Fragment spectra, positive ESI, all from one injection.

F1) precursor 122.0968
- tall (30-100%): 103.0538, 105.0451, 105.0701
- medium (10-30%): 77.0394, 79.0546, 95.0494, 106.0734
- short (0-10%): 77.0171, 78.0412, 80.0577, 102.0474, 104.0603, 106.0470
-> Ion formula C8H12N+; adduct and structure open. May be an in-source fragment. Much of the strong signal is not assigned to this ion. Eluted at 0.7 min.

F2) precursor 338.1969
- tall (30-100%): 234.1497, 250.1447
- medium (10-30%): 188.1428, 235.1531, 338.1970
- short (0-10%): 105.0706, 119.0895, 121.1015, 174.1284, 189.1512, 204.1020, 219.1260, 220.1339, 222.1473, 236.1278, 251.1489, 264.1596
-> Candidate ion formulas, none certain: C18H28NO5+ 0.72. Under C18H28NO5+: fragments: 250.1447 C14H20NO3+, 234.1497 C14H20NO2+, 220.1339 C13H18NO2+, 188.1428 C13H18N+, 174.1284 C12H16N+. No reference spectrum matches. Eluted at 0.7 min.

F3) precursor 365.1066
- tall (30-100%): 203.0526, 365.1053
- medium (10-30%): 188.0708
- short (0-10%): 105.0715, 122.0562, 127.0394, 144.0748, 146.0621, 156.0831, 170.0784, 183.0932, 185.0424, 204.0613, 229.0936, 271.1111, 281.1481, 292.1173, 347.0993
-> Ion formula C12H22NaO11+; adduct and structure open. Eluted at 0.8 min.

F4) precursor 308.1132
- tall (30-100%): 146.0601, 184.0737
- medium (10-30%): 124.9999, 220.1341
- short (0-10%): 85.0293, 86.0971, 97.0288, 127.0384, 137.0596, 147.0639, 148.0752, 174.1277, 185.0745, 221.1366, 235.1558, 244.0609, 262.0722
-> Losses from the precursor: C6H10O5 to 146.0601. Candidate ion formulas, none certain: C15H18NO6+ 0.79. Top candidate: [M+H]+ of C15H17NO6. Under C15H18NO6+: fragments: 220.1341 C13H18NO2+, 174.1277 C12H16N+, 146.0601 C9H8NO+, 127.0384 C6H7O3+. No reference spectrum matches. Eluted at 0.8 min.

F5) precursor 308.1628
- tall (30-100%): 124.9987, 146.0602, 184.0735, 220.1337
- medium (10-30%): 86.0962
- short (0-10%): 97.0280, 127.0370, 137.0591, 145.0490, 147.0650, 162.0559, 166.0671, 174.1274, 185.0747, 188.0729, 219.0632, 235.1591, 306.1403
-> By mass alone: 86.0962 C5H12N+. Candidate ion formulas, none certain: C13H27NO5P+ 0.09. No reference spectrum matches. Eluted at 0.8 min.

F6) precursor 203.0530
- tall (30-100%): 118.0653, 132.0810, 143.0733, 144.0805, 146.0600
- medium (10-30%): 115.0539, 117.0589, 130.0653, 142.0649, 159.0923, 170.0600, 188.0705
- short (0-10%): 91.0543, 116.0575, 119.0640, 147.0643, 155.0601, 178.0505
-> By mass alone: 130.0653 C9H8N+, 91.0543 C7H7+. Commonly read as 130.0653 (indole methylene), though other structures fit. Formula: undetermined. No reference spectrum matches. Eluted at 0.9 min.

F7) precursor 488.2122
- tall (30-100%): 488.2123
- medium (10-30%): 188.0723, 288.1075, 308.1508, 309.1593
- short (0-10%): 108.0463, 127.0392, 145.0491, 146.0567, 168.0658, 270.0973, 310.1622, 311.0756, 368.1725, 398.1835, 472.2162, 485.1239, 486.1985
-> By mass alone: 168.0658 C8H10NO3+, 127.0392 C6H7O3+. Formula: undetermined. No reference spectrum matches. Eluted at 0.9 min.

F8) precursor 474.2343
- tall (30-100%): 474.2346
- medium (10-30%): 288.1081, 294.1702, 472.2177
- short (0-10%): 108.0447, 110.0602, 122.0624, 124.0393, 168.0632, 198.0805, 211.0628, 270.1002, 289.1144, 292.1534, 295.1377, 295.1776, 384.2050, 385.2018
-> Losses from the precursor: C6H12O6 to 294.1702. By mass alone: 124.0393 C6H6NO2+, 110.0602 C6H8NO+, 108.0447 C6H6NO+. Formula: undetermined. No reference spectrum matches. Eluted at 1.1 min.

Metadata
Source given for the study: food metagenome
Acquired on: maXis
Study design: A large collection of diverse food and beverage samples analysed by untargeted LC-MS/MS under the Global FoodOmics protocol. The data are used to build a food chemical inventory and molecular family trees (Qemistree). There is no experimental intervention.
Material: raw honey, wild
Method: dilution 1x
Study: GFOP - subsets - Qemistree
